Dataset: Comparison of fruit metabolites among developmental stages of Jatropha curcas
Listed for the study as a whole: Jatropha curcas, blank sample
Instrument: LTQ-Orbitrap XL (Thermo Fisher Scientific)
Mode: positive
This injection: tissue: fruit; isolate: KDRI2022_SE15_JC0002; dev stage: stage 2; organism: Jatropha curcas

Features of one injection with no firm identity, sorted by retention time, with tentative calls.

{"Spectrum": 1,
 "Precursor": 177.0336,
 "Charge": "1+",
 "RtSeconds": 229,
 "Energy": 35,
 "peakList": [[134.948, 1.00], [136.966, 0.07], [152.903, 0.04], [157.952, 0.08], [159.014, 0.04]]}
Likely inorganic or metal-containing ion. This scan alone may not settle the call. (p = 0.78)

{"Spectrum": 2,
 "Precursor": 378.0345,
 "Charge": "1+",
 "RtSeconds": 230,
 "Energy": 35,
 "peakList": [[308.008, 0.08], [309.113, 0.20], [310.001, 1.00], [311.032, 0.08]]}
Likely inorganic or metal-containing ion. This scan alone may not settle the call. (p = 0.78)

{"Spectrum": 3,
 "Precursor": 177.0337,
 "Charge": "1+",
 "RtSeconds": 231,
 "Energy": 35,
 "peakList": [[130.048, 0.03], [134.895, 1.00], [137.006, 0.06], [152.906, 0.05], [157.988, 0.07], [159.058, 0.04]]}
Likely inorganic or metal-containing ion. This scan alone may not settle the call. (p = 0.78)

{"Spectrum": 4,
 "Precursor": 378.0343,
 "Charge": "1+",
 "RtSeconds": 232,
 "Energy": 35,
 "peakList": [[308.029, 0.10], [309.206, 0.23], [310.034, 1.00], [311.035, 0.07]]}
Likely inorganic or metal-containing ion. This scan alone may not settle the call. (p = 0.78)

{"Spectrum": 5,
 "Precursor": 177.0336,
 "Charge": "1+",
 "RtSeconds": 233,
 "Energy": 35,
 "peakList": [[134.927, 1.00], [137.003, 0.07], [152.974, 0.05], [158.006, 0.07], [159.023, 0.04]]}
Likely inorganic or metal-containing ion. This scan alone may not settle the call. (p = 0.78)

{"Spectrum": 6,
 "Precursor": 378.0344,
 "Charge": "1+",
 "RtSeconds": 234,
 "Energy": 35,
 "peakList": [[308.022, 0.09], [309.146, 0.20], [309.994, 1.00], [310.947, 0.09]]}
Likely inorganic or metal-containing ion. This scan alone may not settle the call. (p = 0.78)

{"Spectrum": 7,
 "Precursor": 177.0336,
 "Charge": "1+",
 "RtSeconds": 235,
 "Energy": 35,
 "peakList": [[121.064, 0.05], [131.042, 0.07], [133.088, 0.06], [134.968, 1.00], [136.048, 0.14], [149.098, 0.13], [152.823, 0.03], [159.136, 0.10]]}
Likely inorganic or metal-containing ion. This scan alone may not settle the call. (p = 0.78)

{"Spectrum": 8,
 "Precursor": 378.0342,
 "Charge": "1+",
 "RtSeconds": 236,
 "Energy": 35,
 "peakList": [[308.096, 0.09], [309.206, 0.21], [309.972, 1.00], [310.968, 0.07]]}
Likely inorganic or metal-containing ion. (p = 0.80)

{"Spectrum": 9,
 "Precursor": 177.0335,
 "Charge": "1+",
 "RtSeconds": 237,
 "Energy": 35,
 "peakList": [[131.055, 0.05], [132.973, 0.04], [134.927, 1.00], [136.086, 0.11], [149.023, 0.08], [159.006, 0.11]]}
Likely inorganic or metal-containing ion. This scan alone may not settle the call. (p = 0.78)

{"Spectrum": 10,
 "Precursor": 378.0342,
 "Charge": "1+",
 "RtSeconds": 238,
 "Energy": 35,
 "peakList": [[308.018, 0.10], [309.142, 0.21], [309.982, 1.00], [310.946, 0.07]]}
Likely inorganic or metal-containing ion. This scan alone may not settle the call. (p = 0.78)

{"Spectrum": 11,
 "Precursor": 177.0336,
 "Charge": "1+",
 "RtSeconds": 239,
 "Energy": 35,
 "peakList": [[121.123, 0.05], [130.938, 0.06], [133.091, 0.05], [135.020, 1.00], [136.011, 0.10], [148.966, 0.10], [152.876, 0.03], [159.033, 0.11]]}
Likely inorganic or metal-containing ion. This scan alone may not settle the call. (p = 0.78)

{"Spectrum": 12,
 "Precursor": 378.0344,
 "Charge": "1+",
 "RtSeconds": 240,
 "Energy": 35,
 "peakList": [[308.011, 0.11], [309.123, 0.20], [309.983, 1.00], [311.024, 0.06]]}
Likely inorganic or metal-containing ion. This scan alone may not settle the call. (p = 0.78)

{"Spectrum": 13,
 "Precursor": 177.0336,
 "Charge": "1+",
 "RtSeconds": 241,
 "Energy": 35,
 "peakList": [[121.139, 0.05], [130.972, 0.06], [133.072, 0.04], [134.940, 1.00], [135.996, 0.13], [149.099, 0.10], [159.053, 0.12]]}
Likely inorganic or metal-containing ion. This scan alone may not settle the call. (p = 0.78)

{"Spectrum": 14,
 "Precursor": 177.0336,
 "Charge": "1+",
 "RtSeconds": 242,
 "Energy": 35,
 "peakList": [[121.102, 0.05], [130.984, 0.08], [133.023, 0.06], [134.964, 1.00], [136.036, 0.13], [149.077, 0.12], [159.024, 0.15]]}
Likely inorganic or metal-containing ion. This scan alone may not settle the call. (p = 0.78)

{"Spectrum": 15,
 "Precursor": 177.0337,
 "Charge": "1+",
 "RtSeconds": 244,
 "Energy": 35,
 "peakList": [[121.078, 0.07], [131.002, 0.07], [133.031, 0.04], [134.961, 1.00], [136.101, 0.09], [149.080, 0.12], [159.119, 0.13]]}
Likely inorganic or metal-containing ion. This scan alone may not settle the call. (p = 0.78)

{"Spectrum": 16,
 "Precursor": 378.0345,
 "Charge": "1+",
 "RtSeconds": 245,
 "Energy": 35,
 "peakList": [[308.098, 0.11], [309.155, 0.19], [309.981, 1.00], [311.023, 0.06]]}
Likely inorganic or metal-containing ion. This scan alone may not settle the call. (p = 0.78)
